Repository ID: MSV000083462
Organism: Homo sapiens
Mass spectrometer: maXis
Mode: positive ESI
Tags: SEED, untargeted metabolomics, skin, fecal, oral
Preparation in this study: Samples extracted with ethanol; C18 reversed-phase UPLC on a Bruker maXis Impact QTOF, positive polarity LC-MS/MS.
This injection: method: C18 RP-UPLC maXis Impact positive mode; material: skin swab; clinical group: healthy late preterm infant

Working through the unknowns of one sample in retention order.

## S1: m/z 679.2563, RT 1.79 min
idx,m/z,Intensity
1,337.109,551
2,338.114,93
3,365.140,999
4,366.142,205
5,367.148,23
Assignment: Tentative formulas, best first: C33H43O15+, score 0.18. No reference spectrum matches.

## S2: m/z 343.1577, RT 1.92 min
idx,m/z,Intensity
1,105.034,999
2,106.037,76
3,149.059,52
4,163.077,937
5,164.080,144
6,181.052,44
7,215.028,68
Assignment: Fragment formulas: 163.077 C10H11O2+, 149.059 C9H9O2+, 105.034 C7H5O+. [M+H]+ of C20H22O5; best candidate, uncertain: Di(propylene glycol) dibenzoate, CC(COCC(C)OC(=O)c1ccccc1)OC(=O)c1ccccc1. Likely class: Benzene and substituted derivatives.
Structure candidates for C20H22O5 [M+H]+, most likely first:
- 0.60 Di(propylene glycol) dibenzoate, CC(COCC(C)OC(=O)c1ccccc1)OC(=O)c1ccccc1
- 0.11 2-(2-benzoyloxypropoxy)propyl benzoate, CC(COC(=O)c1ccccc1)OCC(C)OC(=O)c1ccccc1
- 0.10 3-(3-benzoyloxypropoxy)propyl benzoate, O=C(OCCCOCCCOC(=O)c1ccccc1)c1ccccc1
- 0.09 2-(1-benzoyloxypropan-2-yloxy)propyl benzoate, CC(COC(=O)c1ccccc1)OC(C)COC(=O)c1ccccc1
- 0.10 none of these

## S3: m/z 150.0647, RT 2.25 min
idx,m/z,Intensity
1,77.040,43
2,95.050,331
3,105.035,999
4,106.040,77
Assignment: Fragment formulas: 95.050 C6H7O+, 77.040 C6H5+. Ion C7H8N3O+, likely [M+H]+ of C7H7N3O; structure open. Much of the strong signal is not assigned to this ion.

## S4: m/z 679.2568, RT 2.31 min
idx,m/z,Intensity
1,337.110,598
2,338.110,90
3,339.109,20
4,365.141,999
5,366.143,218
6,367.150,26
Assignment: Tentative formulas, best first: C33H43O15+, score 0.31; C31H44NaO15+, score 0.10. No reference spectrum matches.

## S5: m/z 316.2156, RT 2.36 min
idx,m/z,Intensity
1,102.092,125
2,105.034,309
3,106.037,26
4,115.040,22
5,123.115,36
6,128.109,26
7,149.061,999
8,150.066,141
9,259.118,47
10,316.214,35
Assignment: Ion C16H30NO5+, likely [M+H]+ of C16H29NO5; structure open. A better scan would help confirm this.

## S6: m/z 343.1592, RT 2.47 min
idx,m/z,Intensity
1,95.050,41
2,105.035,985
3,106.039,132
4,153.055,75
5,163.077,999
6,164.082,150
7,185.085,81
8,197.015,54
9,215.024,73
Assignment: Peaks explained: 163.077 C10H11O2+, 153.055 C8H9O3+, 105.035 C7H5O+, 95.050 C6H7O+. [M+H]+ of C20H22O5; best candidate, uncertain: Di(propylene glycol) dibenzoate, CC(COCC(C)OC(=O)c1ccccc1)OC(=O)c1ccccc1. Likely class: Benzene and substituted derivatives.
Structure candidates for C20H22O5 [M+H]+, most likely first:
- 0.60 Di(propylene glycol) dibenzoate, CC(COCC(C)OC(=O)c1ccccc1)OC(=O)c1ccccc1
- 0.11 2-(2-benzoyloxypropoxy)propyl benzoate, CC(COC(=O)c1ccccc1)OCC(C)OC(=O)c1ccccc1
- 0.10 3-(3-benzoyloxypropoxy)propyl benzoate, O=C(OCCCOCCCOC(=O)c1ccccc1)c1ccccc1
- 0.09 2-(1-benzoyloxypropan-2-yloxy)propyl benzoate, CC(COC(=O)c1ccccc1)OC(C)COC(=O)c1ccccc1
- 0.10 none of these

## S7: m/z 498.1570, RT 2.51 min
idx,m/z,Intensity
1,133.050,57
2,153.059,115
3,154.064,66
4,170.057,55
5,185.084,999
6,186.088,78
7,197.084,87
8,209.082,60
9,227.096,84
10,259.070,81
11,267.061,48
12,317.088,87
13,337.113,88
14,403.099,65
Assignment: Ion formula probably C19H29N3NaO9S+. This ion alone may not settle the call.

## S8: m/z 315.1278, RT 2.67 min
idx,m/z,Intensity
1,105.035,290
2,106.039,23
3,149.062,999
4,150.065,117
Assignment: Tentative formulas, best first: C16H19N4OS+, score 0.36. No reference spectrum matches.

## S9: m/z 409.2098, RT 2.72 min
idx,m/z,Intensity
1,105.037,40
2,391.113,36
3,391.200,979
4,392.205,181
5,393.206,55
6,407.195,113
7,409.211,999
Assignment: Precursor loses H2O to 391.200. Ion formula probably C24H29N2O4+.

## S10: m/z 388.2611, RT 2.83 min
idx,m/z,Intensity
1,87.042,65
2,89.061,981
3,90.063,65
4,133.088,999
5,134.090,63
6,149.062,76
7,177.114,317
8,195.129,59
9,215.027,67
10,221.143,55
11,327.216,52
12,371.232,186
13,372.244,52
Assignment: Precursor loses NH3 to 371.232. By mass alone: 89.061 C4H9O2+. Commonly read as 89.061 (polyethylene glycol unit), though other structures fit. No confident formula. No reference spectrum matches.

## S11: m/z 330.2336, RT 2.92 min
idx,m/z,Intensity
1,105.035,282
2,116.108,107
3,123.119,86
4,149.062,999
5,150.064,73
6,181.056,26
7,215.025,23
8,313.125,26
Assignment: Ion formula probably C16H30N3O4+. What was isolated is the M+2 isotope of that ion.

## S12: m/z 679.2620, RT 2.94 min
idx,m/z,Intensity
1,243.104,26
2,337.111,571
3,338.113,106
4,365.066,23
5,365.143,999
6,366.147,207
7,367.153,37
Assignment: Tentative formulas, best first: C33H43O15+, score 0.41. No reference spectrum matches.

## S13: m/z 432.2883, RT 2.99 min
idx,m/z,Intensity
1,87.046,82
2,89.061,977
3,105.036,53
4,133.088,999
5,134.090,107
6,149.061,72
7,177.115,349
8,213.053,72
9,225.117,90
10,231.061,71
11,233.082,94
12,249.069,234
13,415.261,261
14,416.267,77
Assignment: Precursor loses NH3 to 415.261. Ion formula probably C24H38N3O4+. A better scan would help confirm this.

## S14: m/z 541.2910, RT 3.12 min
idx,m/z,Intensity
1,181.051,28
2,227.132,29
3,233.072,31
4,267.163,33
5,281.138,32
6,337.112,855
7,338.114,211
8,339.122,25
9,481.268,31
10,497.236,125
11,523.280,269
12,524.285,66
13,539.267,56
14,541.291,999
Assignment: Precursor loses H2O to 523.280. Tentative formulas, best first: C30H41N2O7+, score 0.45. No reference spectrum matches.

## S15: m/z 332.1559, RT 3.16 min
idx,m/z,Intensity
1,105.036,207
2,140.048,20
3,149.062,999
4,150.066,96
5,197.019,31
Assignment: Tentative formulas, best first: C15H26NO5S+, score 0.09. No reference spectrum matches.

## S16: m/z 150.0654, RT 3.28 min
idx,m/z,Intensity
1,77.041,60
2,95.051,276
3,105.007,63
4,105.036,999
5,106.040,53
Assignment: Fragment formulas: 95.051 C6H7O+, 77.041 C6H5+. Ion C7H8N3O+, likely [M+H]+ of C7H7N3O; structure open. Much of the strong signal is not assigned to this ion.

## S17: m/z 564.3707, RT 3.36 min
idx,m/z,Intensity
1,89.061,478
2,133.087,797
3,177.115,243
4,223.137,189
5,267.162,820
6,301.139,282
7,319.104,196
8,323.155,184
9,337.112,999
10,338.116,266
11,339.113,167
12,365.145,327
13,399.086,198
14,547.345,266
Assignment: Precursor loses NH3 to 547.345. By mass alone: 89.061 C4H9O2+. Commonly read as 89.061 (polyethylene glycol unit), though other structures fit. No confident formula. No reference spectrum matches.

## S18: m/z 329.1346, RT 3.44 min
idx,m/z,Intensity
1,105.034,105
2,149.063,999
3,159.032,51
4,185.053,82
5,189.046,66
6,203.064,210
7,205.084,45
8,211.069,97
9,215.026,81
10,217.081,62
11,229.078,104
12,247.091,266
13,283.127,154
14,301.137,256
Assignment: Precursor loses CO to 301.137, CH2O2 to 283.127. Ion formula probably C19H21O5+. A better scan would help confirm this. Much of the strong signal is not assigned to this ion.

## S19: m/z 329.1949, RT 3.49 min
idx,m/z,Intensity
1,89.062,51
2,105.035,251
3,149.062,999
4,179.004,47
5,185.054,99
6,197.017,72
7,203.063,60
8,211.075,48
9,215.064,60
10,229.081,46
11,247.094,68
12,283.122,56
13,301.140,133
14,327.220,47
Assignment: The ion is C17H29O6+. This ion alone may not settle the call. Much of the strong signal is not assigned to this ion.

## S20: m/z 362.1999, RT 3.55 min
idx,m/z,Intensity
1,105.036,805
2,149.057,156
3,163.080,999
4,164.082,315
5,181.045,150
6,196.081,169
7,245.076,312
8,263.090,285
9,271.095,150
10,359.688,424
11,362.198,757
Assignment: Ion formula probably C20H28NO5+. This ion alone may not settle the call. Much of the strong signal is not assigned to this ion.

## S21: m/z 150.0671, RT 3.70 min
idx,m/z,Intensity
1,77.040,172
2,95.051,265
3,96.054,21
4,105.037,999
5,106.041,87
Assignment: Fragments: 95.051 C6H7O+, 77.040 C6H5+. Ion C7H8N3O+, likely [M+H]+ of C7H7N3O; structure open. Much of the strong signal is not assigned to this ion.

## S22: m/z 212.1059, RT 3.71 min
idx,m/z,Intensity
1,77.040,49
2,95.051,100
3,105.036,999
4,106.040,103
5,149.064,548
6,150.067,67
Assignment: By mass alone: 95.051 C6H7O+. Tentative formulas, best first: C6H18N3O3S+, score 0.50. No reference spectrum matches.

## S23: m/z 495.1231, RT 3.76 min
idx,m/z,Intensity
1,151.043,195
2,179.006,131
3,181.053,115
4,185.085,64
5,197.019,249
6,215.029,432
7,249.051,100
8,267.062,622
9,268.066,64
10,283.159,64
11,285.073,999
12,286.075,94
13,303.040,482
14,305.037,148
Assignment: Tentative formulas, best first: C21H23N2O12+, score 0.14. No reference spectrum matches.

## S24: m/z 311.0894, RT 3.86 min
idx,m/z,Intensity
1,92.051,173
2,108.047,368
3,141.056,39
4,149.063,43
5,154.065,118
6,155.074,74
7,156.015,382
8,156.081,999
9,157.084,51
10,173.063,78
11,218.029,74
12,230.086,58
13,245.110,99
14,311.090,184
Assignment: Tentative formulas, best first: C14H19N2O2S2+, score 0.30. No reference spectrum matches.

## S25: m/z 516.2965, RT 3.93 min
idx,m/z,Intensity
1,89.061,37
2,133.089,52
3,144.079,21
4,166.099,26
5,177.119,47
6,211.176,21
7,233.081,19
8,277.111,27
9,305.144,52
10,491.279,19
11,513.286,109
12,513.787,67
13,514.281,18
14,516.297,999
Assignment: Ion formula probably C26H46NO7S+. A better scan would help confirm this.

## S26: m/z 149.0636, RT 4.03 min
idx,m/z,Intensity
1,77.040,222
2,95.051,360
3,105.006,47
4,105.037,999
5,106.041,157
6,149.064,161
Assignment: Tentative formulas, best first: C6H13O2S+, score 0.53. If C6H13O2S+: assigned ions: 105.037 C4H9OS+, 95.051 C6H7O+, 77.040 C6H5+. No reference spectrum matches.

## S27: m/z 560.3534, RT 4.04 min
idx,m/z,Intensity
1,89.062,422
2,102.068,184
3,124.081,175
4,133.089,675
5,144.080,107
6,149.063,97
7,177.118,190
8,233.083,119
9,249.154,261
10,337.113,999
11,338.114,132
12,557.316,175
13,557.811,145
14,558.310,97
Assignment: By mass alone: 89.062 C4H9O2+. Commonly read as 89.062 (polyethylene glycol unit), though other structures fit. No confident formula. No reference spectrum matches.

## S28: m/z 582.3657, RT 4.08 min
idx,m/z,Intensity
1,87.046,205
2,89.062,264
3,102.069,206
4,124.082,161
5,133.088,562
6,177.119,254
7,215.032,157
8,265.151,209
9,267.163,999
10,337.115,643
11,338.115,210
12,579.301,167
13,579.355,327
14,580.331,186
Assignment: Ion formula probably C38H48NO4+. This ion alone may not settle the call.

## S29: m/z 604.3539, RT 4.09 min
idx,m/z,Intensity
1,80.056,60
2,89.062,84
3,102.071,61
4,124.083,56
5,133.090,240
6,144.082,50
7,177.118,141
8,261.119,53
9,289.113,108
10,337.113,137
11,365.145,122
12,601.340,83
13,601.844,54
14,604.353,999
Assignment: By mass alone: 89.062 C4H9O2+. Commonly read as 89.062 (polyethylene glycol unit), though other structures fit. No confident formula. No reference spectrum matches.
